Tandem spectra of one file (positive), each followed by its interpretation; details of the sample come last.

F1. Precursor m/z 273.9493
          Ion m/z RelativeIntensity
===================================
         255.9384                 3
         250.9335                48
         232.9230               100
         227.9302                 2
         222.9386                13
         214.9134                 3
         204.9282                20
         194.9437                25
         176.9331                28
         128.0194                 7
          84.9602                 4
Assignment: Reads as inorganic or metal-containing ion. Confidence 0.80. Retention 0.6 min.

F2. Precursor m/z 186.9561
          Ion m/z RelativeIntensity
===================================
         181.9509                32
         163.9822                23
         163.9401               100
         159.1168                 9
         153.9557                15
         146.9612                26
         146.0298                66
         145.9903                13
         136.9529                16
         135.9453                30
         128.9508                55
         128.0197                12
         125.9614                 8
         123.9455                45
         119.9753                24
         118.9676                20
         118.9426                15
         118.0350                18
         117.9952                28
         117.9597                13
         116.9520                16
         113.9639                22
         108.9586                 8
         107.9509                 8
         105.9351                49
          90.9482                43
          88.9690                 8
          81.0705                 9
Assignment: Reads as inorganic or metal-containing ion. Confidence 0.80. Retention 0.5 min.

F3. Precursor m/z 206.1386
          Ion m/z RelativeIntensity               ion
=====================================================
         206.1390               100       precursor
         188.1285                12       C9H18NO3+
         188.0923                 5
         182.9496                 7
         174.1125                18       C8H16NO3+
         170.0810                 5
         164.9397                 7
         156.1019                13       C8H14NO2+
         146.0811                 3       C6H12NO3+
         132.1020                10       C6H14NO2+
         130.0865                 4       C6H12NO2+
         128.0707                10       C6H10NO2+
         126.0552                 3        C6H8NO2+
         116.0709                10       C5H10NO2+
         114.0916                 3        C6H12NO+
         112.0759                 4        C6H10NO+
         111.0444                 5         C6H7O2+
         110.0603                 3         C6H8NO+
         102.0917                 3        C5H12NO+
         101.0601                 3         C5H9O2+
         100.0761                 6        C5H10NO+
          99.0444                 3         C5H7O2+
          98.0968                 4         C6H12N+
          88.0762                19        C4H10NO+
          86.0605                 3         C4H8NO+
          85.0290                 5         C4H5O2+
          84.0450                 4         C4H6NO+
          83.0497                 7          C5H7O+
Assignment: C9H20NO4+; most likely C9H19NO4 as [M+H]+. No structure assigned. Confidence 0.73. Retention 0.8 min.

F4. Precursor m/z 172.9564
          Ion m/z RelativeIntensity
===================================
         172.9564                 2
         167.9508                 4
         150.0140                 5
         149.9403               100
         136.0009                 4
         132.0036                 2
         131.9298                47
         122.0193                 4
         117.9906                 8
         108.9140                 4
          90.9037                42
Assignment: Reads as inorganic or metal-containing ion. Confidence 0.80. Retention 0.7 min.

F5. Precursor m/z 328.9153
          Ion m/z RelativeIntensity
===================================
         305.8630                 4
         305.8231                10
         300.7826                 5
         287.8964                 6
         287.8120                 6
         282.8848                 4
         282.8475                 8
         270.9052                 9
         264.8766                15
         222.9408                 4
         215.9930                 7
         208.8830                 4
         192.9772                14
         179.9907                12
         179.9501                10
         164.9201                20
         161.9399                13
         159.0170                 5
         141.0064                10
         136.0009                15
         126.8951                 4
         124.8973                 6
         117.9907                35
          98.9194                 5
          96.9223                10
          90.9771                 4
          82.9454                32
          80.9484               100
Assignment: Reads as inorganic or metal-containing ion. Confidence 0.65. Retention 0.6 min.

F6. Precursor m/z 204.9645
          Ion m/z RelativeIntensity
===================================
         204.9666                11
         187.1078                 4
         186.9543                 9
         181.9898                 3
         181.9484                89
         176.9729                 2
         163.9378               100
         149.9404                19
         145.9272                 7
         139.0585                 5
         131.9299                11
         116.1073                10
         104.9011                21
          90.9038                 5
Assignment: Reads as inorganic or metal-containing ion. Confidence 0.80. Retention 0.7 min.

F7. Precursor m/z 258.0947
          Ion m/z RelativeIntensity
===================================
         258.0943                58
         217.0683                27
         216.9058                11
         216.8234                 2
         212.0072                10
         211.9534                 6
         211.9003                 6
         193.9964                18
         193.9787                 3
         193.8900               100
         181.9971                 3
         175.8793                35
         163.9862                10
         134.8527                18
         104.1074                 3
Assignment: Ion formula C9H17NNaO6+; adduct and structure open. This ion alone may not settle the call. Some main peaks are unassigned, so the spectrum may be mixed. Retention 0.7 min.

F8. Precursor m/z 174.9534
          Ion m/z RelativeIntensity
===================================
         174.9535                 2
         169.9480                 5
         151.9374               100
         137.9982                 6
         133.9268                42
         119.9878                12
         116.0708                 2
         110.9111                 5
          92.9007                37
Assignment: Reads as inorganic or metal-containing ion. Confidence 0.80. Retention 0.7 min.

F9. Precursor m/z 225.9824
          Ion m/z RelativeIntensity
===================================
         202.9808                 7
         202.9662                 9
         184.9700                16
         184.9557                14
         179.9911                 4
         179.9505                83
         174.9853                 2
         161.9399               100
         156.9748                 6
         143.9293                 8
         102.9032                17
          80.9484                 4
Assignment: Reads as inorganic or metal-containing ion. Confidence 0.80. Retention 0.7 min.

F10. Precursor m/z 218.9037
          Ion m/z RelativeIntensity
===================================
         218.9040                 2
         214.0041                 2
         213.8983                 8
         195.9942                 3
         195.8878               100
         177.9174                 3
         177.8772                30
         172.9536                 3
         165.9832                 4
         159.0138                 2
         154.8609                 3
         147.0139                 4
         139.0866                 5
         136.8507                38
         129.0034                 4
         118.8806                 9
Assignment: Reads as inorganic or metal-containing ion. Confidence 0.80. Retention 0.6 min.

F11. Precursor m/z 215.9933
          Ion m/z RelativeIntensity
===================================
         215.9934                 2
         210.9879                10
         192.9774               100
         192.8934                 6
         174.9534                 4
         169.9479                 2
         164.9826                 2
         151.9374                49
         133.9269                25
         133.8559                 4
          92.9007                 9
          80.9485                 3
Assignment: Reads as inorganic or metal-containing ion. Confidence 0.80. Retention 0.7 min.

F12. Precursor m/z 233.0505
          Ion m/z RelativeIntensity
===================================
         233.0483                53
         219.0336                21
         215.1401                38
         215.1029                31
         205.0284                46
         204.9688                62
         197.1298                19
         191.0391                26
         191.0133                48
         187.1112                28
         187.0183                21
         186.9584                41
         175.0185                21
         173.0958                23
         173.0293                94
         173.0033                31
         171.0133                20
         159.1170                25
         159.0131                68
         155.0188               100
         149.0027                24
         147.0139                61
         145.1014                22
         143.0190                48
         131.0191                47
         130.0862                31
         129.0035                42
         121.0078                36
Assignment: Neutral losses: C2H2O to 191.0391, C2H4O2 to 173.0293. No formula scored well. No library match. Retention 0.8 min.

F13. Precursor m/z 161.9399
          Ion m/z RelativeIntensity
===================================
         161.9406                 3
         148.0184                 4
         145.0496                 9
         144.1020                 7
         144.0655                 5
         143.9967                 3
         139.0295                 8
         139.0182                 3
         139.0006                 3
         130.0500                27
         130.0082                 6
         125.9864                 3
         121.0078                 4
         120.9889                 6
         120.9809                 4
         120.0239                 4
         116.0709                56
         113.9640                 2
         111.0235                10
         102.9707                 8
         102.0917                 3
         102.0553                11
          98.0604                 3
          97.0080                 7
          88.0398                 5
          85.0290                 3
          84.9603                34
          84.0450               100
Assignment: No formula scored well. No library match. Retention 0.6 min.

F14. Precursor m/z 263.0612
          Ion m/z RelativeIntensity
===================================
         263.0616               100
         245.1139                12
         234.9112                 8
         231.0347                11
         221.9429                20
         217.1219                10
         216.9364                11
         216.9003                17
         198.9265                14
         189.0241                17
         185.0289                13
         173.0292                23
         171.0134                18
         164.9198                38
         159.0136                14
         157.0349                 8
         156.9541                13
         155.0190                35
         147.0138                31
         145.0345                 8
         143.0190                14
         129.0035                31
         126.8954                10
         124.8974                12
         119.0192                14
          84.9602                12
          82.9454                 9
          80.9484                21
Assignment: Neutral losses: CH4O to 231.0347. No formula scored well. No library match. Retention 0.7 min.

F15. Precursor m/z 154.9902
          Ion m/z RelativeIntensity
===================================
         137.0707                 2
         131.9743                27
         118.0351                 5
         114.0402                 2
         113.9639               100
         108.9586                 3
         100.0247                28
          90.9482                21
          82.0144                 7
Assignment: Probably not a sample metabolite as such: iron adduct ion, FeC4H7N2O+. Confidence 0.89. Retention 0.7 min.

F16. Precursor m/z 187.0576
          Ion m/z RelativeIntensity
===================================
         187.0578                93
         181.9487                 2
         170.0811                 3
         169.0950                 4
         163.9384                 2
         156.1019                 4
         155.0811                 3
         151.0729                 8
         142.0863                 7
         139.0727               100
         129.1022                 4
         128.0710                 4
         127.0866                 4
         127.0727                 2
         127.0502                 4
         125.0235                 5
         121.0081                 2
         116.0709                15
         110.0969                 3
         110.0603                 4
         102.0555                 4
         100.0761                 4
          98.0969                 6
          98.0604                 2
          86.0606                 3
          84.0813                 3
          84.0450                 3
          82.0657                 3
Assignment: Tentative composition C6H12NaO5+. The call may need more than this one scan. Retention 0.8 min.

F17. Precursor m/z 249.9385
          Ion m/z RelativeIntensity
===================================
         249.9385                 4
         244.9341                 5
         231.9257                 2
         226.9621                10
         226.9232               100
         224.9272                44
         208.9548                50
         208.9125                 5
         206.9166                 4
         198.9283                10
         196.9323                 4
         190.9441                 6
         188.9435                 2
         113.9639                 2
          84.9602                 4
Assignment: Reads as inorganic or metal-containing ion. Confidence 0.80. Retention 0.6 min.

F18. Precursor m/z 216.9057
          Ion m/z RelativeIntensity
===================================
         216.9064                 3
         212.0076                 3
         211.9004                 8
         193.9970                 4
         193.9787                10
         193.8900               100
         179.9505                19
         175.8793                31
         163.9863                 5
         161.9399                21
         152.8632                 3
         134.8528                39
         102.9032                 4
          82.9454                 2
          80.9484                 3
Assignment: Reads as inorganic or metal-containing ion. Confidence 0.80. Retention 0.7 min.

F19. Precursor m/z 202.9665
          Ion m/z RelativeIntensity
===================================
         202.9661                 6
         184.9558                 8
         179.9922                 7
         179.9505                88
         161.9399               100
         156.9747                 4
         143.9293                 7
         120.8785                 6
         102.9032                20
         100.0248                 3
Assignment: Reads as inorganic or metal-containing ion. Confidence 0.80. Retention 0.6 min.

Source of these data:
Source given for the study: environmental samples
Acquired on: Q Exactive
Preparation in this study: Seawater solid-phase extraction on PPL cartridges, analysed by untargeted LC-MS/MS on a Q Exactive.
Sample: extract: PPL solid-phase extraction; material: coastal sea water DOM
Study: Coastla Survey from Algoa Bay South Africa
